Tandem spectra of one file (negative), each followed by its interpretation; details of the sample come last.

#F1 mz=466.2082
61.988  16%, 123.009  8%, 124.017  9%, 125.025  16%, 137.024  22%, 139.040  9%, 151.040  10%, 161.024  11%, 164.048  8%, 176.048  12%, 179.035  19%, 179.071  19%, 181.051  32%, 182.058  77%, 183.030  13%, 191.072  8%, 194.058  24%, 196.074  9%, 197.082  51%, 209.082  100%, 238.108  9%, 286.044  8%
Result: Ion formula probably C23H32NO9-. Energy setting: 27.5.
Peaks: 125.025 C6H5O3- | 137.024 C7H5O3- | 139.040 C7H7O3- | 151.040 C8H7O3- | 161.024 C9H5O3- | 176.048 C10H8O3-• | 179.035 C9H7O4- | 179.071 C10H11O3- | 181.051 C9H9O4- | 182.058 C9H10O4-• | 183.030 C8H7O5- | 191.072 C11H11O3- | 194.058 C10H10O4-• | 197.082 C10H13O4- | 209.082 C11H13O4- | 238.108 C12H16NO4-

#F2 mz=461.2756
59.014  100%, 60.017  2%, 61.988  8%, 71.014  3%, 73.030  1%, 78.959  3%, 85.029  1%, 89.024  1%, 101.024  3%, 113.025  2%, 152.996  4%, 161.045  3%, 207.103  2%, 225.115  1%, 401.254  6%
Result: Ion formula probably C23H41O9-. Energy setting: 27.5.
Peaks: 59.014 C2H3O2- | 401.254 C21H37O7- (C2H4O2 lost)

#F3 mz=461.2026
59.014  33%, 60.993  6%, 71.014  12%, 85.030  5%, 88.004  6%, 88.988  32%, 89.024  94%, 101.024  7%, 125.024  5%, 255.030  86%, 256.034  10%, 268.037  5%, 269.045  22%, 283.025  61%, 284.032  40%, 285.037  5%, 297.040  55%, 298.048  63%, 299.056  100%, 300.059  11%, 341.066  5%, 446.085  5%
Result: Ion formula probably C21H33O11-. This spectrum alone may not be enough to confirm it. Much of the strong signal is not assigned to this ion. Energy setting: 27.5.

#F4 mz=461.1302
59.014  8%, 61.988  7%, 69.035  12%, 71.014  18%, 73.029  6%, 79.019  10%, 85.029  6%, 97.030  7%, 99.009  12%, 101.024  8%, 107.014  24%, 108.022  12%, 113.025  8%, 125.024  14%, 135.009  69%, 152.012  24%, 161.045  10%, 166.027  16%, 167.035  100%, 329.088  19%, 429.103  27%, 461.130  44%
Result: [M-H]- of C19H26O13; a weak lead is Saccharumoside C, COC(=O)c1cc(OC2OC(COC3OCC(O)(CO)C3O)C(O)C(O)C2O)ccc1O or something close to it. Energy setting: 27.5.
Peaks: 59.014 C2H3O2- | 69.035 C4H5O- | 71.014 C3H3O2- | 73.029 C3H5O2- | 79.019 C5H3O- | 85.029 C4H5O2- | 97.030 C5H5O2- | 99.009 C4H3O3- | 101.024 C4H5O3- | 108.022 C6H4O2-• | 113.025 C5H5O3- | 125.024 C6H5O3- | 152.012 C7H4O4-• | 161.045 C6H9O5- | 166.027 C8H6O4-• | 167.035 C8H7O4- | 329.088 C14H17O9- (C5H8O4 lost) | 429.103 C18H21O12- (CH4O lost) | 461.130 C19H25O13- (precursor)

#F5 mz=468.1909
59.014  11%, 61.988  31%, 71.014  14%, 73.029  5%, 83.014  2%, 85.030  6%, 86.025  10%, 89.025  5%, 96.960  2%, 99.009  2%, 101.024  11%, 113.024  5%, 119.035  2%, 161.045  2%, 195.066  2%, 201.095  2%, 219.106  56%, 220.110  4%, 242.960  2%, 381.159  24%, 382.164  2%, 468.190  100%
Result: Low-mass fragments fit 113.024 C5H5O3-, 101.024 C4H5O3-, 89.025 C3H5O3-, 86.025 C3H4NO2-, 85.030 C4H5O2-, 73.029 C3H5O2-, 71.014 C3H3O2-, 59.014 C2H3O2-. Ranked ion formulas (unconfirmed): C19H34NO10S- 0.46. Energy setting: 27.5.

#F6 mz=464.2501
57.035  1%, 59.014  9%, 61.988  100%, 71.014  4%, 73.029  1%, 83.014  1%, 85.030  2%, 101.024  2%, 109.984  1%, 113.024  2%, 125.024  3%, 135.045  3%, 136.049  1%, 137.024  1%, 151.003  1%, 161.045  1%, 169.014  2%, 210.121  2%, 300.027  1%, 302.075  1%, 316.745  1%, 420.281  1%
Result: Low-mass fragments fit 59.014 C2H3O2-. Ranked ion formulas (unconfirmed): C21H38NO10- 0.90. Energy setting: 27.5.

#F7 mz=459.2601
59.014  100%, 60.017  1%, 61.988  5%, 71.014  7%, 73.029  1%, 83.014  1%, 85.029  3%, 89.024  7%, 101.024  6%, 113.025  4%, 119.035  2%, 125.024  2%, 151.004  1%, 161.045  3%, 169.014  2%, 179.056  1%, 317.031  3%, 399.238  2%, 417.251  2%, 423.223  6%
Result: Ion C23H39O9-, likely [M-H]- of C23H40O9; structure open. Energy setting: 27.5.
Peaks: 59.014 C2H3O2- | 71.014 C3H3O2- | 89.024 C3H5O3- | 101.024 C4H5O3-

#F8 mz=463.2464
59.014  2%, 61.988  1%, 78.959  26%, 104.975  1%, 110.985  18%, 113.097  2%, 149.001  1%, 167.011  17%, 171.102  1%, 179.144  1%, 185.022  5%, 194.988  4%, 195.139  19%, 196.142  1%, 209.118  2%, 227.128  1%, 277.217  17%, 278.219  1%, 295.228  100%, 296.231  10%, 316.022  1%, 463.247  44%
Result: Ion C22H40O8P-, likely [M-H]- of C22H41O8P; structure open. Energy setting: 27.5.
Peaks: 78.959 O3P- | 110.985 CH4O4P- | 167.011 C4H8O5P- | 185.022 C4H10O6P- | 195.139 C12H19O2- | 277.217 C18H29O2- (C4H11O6P lost) | 295.228 C18H31O3- (C4H9O5P lost) | 463.247 C22H40O8P- (precursor)
Ranked candidates for C22H41O8P [M-H]-: CCCCCC1OC1CC=CCCCCCCCC(=O)OCC(O)COP(=O)(O)OC (in silico): 0.17 | CCCCCC(O)C=CC=CCCCCCCCC(=O)OC(CO)COP(=O)(O)OC (in silico): 0.03 | something else: 0.80

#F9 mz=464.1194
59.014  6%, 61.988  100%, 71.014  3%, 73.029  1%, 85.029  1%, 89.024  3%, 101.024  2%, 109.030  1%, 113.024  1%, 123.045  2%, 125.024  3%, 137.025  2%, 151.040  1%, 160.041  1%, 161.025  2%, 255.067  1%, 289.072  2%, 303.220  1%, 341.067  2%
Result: Low-mass fragments fit 59.014 C2H3O2-. Ranked ion formulas (unconfirmed): C21H22NO11- 0.87. Energy setting: 27.5.

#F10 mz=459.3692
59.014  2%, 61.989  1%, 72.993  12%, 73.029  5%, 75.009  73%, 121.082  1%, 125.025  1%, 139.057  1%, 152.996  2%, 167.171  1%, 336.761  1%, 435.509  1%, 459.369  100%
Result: Ion formula probably C26H51O6-. Energy setting: 27.5.
Peaks: 72.993 C2HO3- | 73.029 C3H5O2- | 75.009 C2H3O3- | 459.369 C26H51O6- (precursor)

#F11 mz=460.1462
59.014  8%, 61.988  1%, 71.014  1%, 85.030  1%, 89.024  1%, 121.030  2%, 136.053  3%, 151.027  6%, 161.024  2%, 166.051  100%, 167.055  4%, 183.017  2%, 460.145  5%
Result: Ion C19H26NO12-, likely [M-H]- of C19H27NO12; structure open. Energy setting: 27.5.
Peaks: 59.014 C2H3O2- | 166.051 C8H8NO3- | 460.145 C19H26NO12- (precursor)

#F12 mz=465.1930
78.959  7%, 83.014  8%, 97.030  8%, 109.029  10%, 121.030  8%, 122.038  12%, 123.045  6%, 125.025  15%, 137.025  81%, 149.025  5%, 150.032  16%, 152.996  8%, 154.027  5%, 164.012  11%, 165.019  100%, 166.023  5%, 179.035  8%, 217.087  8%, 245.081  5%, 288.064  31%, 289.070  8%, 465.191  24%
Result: Low-mass fragments fit 125.025 C6H5O3-, 123.045 C7H7O2-, 109.029 C6H5O2-, 97.030 C5H5O2-, 83.014 C4H3O2-. Energy setting: 27.5.

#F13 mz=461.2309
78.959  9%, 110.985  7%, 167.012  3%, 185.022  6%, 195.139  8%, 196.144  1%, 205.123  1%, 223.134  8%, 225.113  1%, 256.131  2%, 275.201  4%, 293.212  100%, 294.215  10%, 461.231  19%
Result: Ion C22H38O8P-, likely [M-H]- of C22H39O8P; structure open. Energy setting: 27.5.
Peaks: 78.959 O3P- | 110.985 CH4O4P- | 185.022 C4H10O6P- | 195.139 C12H19O2- | 223.134 C13H19O3- | 293.212 C18H29O3- (C4H9O5P lost) | 461.231 C22H38O8P- (precursor)
Ranked candidates for C22H39O8P [M-H]-: CCC=CCC1OC1CC=CCCCCCCCC(=O)OCC(O)COP(=O)(O)OC (in silico): 0.15 | CCCCCC(=O)C=CC=CCCCCCCCC(=O)OCC(O)COP(=O)(O)OC (in silico): 0.07 | something else: 0.78

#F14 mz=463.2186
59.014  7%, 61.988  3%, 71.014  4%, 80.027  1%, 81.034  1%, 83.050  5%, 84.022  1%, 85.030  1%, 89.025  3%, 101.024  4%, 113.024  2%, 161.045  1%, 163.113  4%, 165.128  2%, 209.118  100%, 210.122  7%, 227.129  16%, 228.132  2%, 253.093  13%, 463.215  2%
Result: Ion C21H35O11-, likely [M-H]- of C21H36O11; structure open. Energy setting: 27.5.
Peaks: 59.014 C2H3O2- | 83.050 C5H7O- | 209.118 C12H17O3- | 227.129 C12H19O4- | 253.093 C9H17O8- | 463.215 C21H35O11- (precursor)

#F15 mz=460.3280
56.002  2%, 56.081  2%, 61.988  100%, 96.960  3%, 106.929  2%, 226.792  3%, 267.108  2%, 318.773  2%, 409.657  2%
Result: Ion formula probably C24H46NO7-. Energy setting: 27.5.

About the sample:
Organism listed for the study: Saraca dives
MS platform: Q Exactive
Dataset: Reference metabolome of Saraca dives, several tissues, redundant spectra removed
